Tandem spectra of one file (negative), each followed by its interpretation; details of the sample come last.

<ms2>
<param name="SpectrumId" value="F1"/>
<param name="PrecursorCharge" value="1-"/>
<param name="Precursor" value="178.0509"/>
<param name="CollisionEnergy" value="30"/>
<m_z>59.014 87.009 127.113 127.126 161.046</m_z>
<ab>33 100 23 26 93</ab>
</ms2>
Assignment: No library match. No confident formula. Low-mass fragments fit 59.014 C2H3O2-. RT = 1.8 min

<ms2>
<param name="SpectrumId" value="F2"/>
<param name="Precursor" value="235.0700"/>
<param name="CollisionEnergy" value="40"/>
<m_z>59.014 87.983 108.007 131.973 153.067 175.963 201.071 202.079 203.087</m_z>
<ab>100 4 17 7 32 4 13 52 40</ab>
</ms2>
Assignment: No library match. No confident formula. Low-mass fragments fit 153.067 C7H9N2O2-, 59.014 C2H3O2-. RT = 1.7 min

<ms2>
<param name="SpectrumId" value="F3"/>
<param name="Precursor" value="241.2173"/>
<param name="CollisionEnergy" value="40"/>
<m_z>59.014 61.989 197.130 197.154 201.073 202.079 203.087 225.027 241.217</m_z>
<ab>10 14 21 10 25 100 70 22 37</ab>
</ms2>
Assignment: Composition C15H29O2-; not identified further. Much of the strong signal is not assigned to this ion. The spectrum may be mixed. RT = 1.9 min

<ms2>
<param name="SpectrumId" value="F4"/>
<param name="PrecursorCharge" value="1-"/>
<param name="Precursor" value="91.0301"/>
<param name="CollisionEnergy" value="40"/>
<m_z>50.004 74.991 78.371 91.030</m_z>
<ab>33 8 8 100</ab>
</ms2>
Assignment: C5H3N2-; most likely C5H4N2 as [M-H]-. No structure assigned. This scan alone may not settle the call. Estimated probability 0.91. RT = 1.8 min.
Annotated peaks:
- 50.004 = C3N- (C2H3N lost)
- 91.030 = C5H3N2- (precursor)
Chance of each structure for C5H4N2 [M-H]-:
- Pyrrole-2-carbonitrile, N#Cc1ccc[nH]1: 34%
- 1H-pyrrole-3-carbonitrile, N#Cc1cc[nH]c1: 7%
- pent-2-enedinitrile, N#CC=CCC#N: 3%
- none of these: 56%

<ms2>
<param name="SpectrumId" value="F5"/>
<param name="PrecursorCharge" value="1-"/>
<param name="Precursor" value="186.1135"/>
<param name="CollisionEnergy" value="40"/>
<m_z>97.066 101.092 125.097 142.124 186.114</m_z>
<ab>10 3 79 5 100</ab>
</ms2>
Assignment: [M-H]- of C9H17NO3; best candidate, uncertain: 9-amino-9-oxononanoic acid, NC(=O)CCCCCCCC(=O)O. Estimated probability 0.62. RT = 1.9 min.
Annotated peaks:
- 97.066 = C6H9O- (C3H7NO2 lost)
- 125.097 = C8H13O- (CH3NO2 lost)
- 142.124 = C8H16NO- (CO2 lost)
- 186.114 = C9H16NO3- (precursor)
Chance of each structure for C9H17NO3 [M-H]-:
- 9-amino-9-oxononanoic acid, NC(=O)CCCCCCCC(=O)O: 62%
- 8-amino-2-methyl-8-oxooctanoic acid, CC(CCCCCC(N)=O)C(=O)O: 4%
- none of these: 34%

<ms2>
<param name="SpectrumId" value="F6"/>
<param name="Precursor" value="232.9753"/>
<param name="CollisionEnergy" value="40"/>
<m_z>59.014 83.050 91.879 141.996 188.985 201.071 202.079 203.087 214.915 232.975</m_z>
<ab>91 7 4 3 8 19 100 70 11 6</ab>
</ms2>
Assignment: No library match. No confident formula. Low-mass fragments fit 59.014 C2H3O2-. RT = 1.7 min

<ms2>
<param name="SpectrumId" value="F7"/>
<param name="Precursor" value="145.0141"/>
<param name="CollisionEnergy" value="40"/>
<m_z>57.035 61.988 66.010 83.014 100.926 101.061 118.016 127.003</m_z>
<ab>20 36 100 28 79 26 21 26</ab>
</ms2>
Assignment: Composition C5H5O5-; not identified further. The spectrum may be mixed. RT = 1.7 min

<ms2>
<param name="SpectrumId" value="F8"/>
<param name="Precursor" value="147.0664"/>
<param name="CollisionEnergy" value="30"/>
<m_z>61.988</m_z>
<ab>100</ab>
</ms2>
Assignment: Tentative composition C6H11O4-. This ion alone may not settle the call. Much of the strong signal is not assigned to this ion. The spectrum may be mixed. RT = 1.9 min

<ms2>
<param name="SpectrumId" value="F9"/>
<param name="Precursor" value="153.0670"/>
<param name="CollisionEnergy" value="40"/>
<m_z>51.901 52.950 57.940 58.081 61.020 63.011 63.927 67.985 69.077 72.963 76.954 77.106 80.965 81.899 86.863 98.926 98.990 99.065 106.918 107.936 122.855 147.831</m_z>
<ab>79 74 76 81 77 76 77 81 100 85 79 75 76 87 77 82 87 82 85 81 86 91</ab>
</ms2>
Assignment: Tentative composition C7H9N2O2-. Much of the strong signal is not assigned to this ion. RT = 1.7 min

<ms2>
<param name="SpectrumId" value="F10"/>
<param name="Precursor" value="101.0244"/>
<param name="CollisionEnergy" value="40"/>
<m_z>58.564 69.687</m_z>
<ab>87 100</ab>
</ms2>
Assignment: Composition C4H5O3-; not identified further. Possibly formed in the source. The spectrum may be mixed. RT = 1.9 min

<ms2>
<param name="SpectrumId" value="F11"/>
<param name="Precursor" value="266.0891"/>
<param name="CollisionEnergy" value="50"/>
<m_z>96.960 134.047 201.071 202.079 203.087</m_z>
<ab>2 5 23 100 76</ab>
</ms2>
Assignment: Tentative composition C10H12N5O4-. Much of the strong signal is not assigned to this ion. RT = 1.7 min

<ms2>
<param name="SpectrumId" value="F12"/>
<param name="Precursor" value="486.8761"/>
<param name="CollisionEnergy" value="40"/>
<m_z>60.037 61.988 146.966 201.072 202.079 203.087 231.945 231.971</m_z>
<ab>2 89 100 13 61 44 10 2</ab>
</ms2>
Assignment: Reads as inorganic or metal-containing ion. Estimated probability 0.80. RT = 1.6 min

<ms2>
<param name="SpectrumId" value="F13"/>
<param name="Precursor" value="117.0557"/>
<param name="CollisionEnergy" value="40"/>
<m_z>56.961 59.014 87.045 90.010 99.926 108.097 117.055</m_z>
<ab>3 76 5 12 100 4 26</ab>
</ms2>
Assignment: Composition C5H9O3-; not identified further. This scan alone may not settle the call. The spectrum may be mixed. RT = 1.9 min

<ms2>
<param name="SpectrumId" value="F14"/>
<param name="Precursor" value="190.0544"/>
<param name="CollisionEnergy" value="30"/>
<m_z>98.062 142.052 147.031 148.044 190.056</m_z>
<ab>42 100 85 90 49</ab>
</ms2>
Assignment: C7H12NO3S-; most likely C7H13NO3S as [M-H]-. No structure assigned. This scan alone may not settle the call. Estimated probability 0.92. RT = 1.7 min.
Annotated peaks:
- 98.062 = C5H8NO- (C2H4O2S lost)
- 142.052 = C6H8NO3- (CH4S lost)
- 148.044 = C5H10NO2S- (C2H2O lost)
- 190.056 = C7H12NO3S- (precursor)
Chance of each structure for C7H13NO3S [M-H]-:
- N-acetyl-dl-methionine, CSCCC(NC(C)=O)C(=O)O: 43%
- N-Acetyl-dl-penicillamine, CC(=O)NC(C(=O)O)C(C)(C)S: 4%
- none of these: 53%

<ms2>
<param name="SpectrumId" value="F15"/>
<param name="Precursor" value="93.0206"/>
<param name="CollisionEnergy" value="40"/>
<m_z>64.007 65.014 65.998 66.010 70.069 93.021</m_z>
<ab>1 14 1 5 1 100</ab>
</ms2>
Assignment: C3HN4-; most likely C3H2N4 as [M-H]-. No structure assigned. RT = 1.7 min

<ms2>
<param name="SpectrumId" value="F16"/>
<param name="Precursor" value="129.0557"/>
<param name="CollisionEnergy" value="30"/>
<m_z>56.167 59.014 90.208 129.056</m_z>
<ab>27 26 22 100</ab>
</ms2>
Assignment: Composition C6H9O3-; not identified further. This scan alone may not settle the call. RT = 2.0 min

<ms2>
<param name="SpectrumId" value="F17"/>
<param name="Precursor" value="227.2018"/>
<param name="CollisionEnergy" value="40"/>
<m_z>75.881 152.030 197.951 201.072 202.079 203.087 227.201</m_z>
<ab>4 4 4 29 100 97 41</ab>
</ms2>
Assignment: Composition C14H27O2-; not identified further. Much of the strong signal is not assigned to this ion. RT = 1.9 min

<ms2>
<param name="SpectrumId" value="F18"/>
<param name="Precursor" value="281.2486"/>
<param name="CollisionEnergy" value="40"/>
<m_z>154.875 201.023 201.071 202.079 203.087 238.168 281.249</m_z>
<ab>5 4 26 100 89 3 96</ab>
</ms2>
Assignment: Composition C18H33O2-; not identified further. Much of the strong signal is not assigned to this ion. RT = 1.7 min

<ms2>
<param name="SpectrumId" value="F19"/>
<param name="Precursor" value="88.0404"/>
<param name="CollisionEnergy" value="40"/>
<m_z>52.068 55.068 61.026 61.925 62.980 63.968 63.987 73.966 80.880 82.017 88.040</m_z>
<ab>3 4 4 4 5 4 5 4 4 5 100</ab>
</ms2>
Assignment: Tentative composition C3H6NO2-. RT = 1.7 min

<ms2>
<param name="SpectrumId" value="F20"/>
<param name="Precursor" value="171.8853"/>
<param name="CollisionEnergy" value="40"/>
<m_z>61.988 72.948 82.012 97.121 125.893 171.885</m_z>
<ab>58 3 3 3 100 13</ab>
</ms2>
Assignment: Reads as inorganic or metal-containing ion. Estimated probability 0.80. RT = 1.7 min

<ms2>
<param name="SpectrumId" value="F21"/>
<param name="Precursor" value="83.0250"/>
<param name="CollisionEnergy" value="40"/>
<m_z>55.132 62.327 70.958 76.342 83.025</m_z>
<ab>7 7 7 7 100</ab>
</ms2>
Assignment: Composition C3H3N2O-; not identified further. This scan alone may not settle the call. RT = 1.8 min

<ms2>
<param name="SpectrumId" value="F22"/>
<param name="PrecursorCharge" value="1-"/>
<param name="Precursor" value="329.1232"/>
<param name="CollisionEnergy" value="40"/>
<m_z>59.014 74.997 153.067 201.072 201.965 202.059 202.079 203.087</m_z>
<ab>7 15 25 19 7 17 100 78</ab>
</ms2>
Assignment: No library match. No confident formula. Low-mass fragments fit 153.067 C7H9N2O2-, 59.014 C2H3O2-. RT = 1.7 min

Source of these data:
Acquired on: Thermo Orbitrap Exploris 120
Preparation in this study: Cells extracted with cold 80% methanol, sonicated, dried and reconstituted. HILIC (Z-HILIC) LC with Orbitrap Exploris 120, negative ESI, full scan m/z 70-1050 at 120000 resolution, data-dependent MS2.
Run details: run type: pooled QC; chromatography: HILIC; Atlantis Premier BEH Z-HILIC Column (2.1 × 100 mm, 1.7 μm); material: Tumor cells
Project: Metabolic Flux Analysis of Glycolysis and the Pentose Phosphate Pathway Using U-¹³C-Glucose Stable Isotope Tracing in Wild-type and sgTIGAR HT-29 Cl.16E Cells
